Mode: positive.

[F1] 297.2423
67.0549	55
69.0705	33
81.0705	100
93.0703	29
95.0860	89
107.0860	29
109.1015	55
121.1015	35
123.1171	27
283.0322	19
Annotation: A weak lead: FA 18:1;O2, C18H34O4, [M+H-H2O]+. Estimated probability 0.55. Retention 418 s.
Peak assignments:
  67.0549 C5H7+
  69.0705 C5H9+
  81.0705 C6H9+
  93.0703 C7H9+
  95.0860 C7H11+
  107.0860 C8H11+
  109.1015 C8H13+
  121.1015 C9H13+
  123.1171 C9H15+

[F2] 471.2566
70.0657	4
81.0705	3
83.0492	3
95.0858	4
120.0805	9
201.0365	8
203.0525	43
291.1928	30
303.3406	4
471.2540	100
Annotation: Small ions: 95.0858 C7H11+, 83.0492 C5H7O+, 81.0705 C6H9+, 70.0657 C4H8N+. No confident formula. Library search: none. Retention 450 s.

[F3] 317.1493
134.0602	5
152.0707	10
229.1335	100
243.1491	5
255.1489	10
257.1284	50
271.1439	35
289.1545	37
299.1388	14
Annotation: Ion C17H21N2O4+, likely [M+H]+ of C17H20N2O4; structure open. Estimated probability 0.86. Retention 436 s.
Structure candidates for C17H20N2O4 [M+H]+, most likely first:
  CCC1=C(C)C(=O)NC1=Cc1[nH]c(C=O)c(CCC(=O)O)c1C (in silico), p=0.11
  CCC1=C(C)C(=Cc2[nH]c(C=O)c(CCC(=O)O)c2C)NC1=O (in silico), p=0.05
  other, p=0.84
Peak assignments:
  134.0602 C8H8NO+
  152.0707 C8H10NO2+
  229.1335 C14H17N2O+ (C3H4O3 lost)
  243.1491 C15H19N2O+ (C2H2O3 lost)
  255.1489 C16H19N2O+ (CH2O3 lost)
  257.1284 C15H17N2O2+ (C2H4O2 lost)
  271.1439 C16H19N2O2+ (CH2O2 lost)
  289.1545 C16H21N2O3+ (CO lost)

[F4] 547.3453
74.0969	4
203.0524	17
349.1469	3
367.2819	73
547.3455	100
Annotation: Neutral losses: C6H12O6 to 367.2819. Small ions: 74.0969 C4H12N+. No confident formula. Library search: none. Retention 441 s.

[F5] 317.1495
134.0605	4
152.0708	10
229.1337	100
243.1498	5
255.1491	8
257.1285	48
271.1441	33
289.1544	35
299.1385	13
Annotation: Ion C17H21N2O4+, likely [M+H]+ of C17H20N2O4; structure open. Estimated probability 0.85. Retention 447 s.
Structure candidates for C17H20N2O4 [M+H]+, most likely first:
  CCC1=C(C)C(=O)NC1=Cc1[nH]c(C=O)c(CCC(=O)O)c1C (in silico), p=0.11
  CCC1=C(C)C(=Cc2[nH]c(C=O)c(CCC(=O)O)c2C)NC1=O (in silico), p=0.05
  other, p=0.84
Peak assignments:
  134.0605 C8H8NO+
  152.0708 C8H10NO2+
  229.1337 C14H17N2O+ (C3H4O3 lost)
  243.1498 C15H19N2O+ (C2H2O3 lost)
  255.1491 C16H19N2O+ (CH2O3 lost)
  257.1285 C15H17N2O2+ (C2H4O2 lost)
  271.1441 C16H19N2O2+ (CH2O2 lost)

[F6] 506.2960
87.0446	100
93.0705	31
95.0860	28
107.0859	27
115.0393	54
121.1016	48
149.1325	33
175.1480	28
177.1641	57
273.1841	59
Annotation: Ion formula probably C24H44NO10+. This ion alone may not settle the call. Estimated probability 0.67. Retention 438 s.
Peak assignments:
  87.0446 C4H7O2+
  93.0705 C7H9+
  95.0860 C7H11+
  107.0859 C8H11+
  115.0393 C5H7O3+
  121.1016 C9H13+
  149.1325 C11H17+
  175.1480 C13H19+
  177.1641 C13H21+

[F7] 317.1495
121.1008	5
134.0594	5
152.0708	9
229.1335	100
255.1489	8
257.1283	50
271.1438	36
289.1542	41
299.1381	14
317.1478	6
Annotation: Ion C17H21N2O4+, likely [M+H]+ of C17H20N2O4; structure open. Estimated probability 0.84. Retention 423 s.
Structure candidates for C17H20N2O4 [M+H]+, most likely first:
  CCC1=C(C)C(=O)NC1=Cc1[nH]c(C=O)c(CCC(=O)O)c1C (in silico), p=0.11
  CCC1=C(C)C(=Cc2[nH]c(C=O)c(CCC(=O)O)c2C)NC1=O (in silico), p=0.05
  other, p=0.84
Peak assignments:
  121.1008 C9H13+
  134.0594 C8H8NO+
  152.0708 C8H10NO2+
  229.1335 C14H17N2O+ (C3H4O3 lost)
  255.1489 C16H19N2O+ (CH2O3 lost)
  257.1283 C15H17N2O2+ (C2H4O2 lost)
  317.1478 C17H21N2O4+ precursor

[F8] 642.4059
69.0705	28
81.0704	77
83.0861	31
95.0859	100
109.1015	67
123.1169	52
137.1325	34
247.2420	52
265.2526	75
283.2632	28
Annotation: Candidate ion formulas, none certain: C30H60NO13+ (94% of fragment height). Assuming C30H60NO13+: fragments: 283.2632 C18H35O2+, 265.2526 C18H33O+, 247.2420 C18H31+, 137.1325 C10H17+, 123.1169 C9H15+, 109.1015 C8H13+, 95.0859 C7H11+, 83.0861 C6H11+, 81.0704 C6H9+, 69.0705 C5H9+. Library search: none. Retention 443 s.

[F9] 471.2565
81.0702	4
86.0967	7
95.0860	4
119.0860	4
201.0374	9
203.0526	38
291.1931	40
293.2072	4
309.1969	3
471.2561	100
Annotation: Neutral losses: C6H12O6 to 291.1931. Small ions: 119.0860 C9H11+, 95.0860 C7H11+, 86.0967 C5H12N+, 81.0702 C6H9+. No confident formula. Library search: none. Retention 422 s.

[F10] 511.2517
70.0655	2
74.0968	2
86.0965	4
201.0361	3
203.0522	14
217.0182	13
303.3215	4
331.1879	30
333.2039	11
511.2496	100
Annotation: Small ions: 86.0965 C5H12N+, 74.0968 C4H12N+, 70.0655 C4H8N+. No confident formula. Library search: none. Retention 448 s.

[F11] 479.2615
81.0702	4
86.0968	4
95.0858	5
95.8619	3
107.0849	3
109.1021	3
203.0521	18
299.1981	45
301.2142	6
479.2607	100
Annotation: Ion formula probably C24H40NaO8+. Estimated probability 0.77. Retention 442 s.
Peak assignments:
  81.0702 C6H9+
  95.0858 C7H11+
  107.0849 C8H11+
  109.1021 C8H13+
  299.1981 C18H28NaO2+
  301.2142 C18H30NaO2+
  479.2607 C24H40NaO8+ precursor

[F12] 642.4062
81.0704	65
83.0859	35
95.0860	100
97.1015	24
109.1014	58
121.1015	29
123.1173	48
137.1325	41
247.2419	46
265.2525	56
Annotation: Ion C30H60NO13+, likely [M+NH4]+ of C30H56O13; structure open. This ion alone may not settle the call. Estimated probability 0.87. Retention 449 s.
Peak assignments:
  81.0704 C6H9+
  83.0859 C6H11+
  95.0860 C7H11+
  97.1015 C7H13+
  109.1014 C8H13+
  121.1015 C9H13+
  123.1173 C9H15+
  137.1325 C10H17+
  247.2419 C18H31+
  265.2525 C18H33O+

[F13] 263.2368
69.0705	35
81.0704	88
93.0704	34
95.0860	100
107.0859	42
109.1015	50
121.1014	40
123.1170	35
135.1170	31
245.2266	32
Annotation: Ion formula C18H31O+; adduct and structure open. Estimated probability 1.00. Retention 440 s.
Peak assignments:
  69.0705 C5H9+
  81.0704 C6H9+
  93.0704 C7H9+
  95.0860 C7H11+
  107.0859 C8H11+
  109.1015 C8H13+
  121.1014 C9H13+
  123.1170 C9H15+
  135.1170 C10H15+
  245.2266 C18H29+ (H2O lost)

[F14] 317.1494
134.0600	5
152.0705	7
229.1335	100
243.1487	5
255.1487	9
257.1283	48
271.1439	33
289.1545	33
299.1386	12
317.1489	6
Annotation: Ion C17H21N2O4+, likely [M+H]+ of C17H20N2O4; structure open. Class: Tetrapyrroles and derivatives. Estimated probability 0.86. Retention 441 s.
Structure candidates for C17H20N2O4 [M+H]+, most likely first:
  CCC1=C(C)C(=O)NC1=Cc1[nH]c(C=O)c(CCC(=O)O)c1C (in silico), p=0.11
  CCC1=C(C)C(=Cc2[nH]c(C=O)c(CCC(=O)O)c2C)NC1=O (in silico), p=0.05
  other, p=0.84
Peak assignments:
  134.0600 C8H8NO+
  152.0705 C8H10NO2+
  229.1335 C14H17N2O+ (C3H4O3 lost)
  257.1283 C15H17N2O2+ (C2H4O2 lost)
  271.1439 C16H19N2O2+ (CH2O2 lost)
  289.1545 C16H21N2O3+ (CO lost)
  317.1489 C17H21N2O4+ precursor

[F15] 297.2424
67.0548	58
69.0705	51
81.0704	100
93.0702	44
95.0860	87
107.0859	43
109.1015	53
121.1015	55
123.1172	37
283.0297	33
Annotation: A weak lead: FA 18:1;O2, C18H34O4, [M+H-H2O]+. Estimated probability 0.54. Retention 452 s.
Peak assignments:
  67.0548 C5H7+
  69.0705 C5H9+
  81.0704 C6H9+
  93.0702 C7H9+
  95.0860 C7H11+
  107.0859 C8H11+
  109.1015 C8H13+
  121.1015 C9H13+
  123.1172 C9H15+

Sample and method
Organism: Chlorogloeopsis fritschii PCC 6912
Acquired on: Q Exactive HF
This injection: extract: solid phase extraction; material: culture supernatant; setting: shaking flask culture
Project: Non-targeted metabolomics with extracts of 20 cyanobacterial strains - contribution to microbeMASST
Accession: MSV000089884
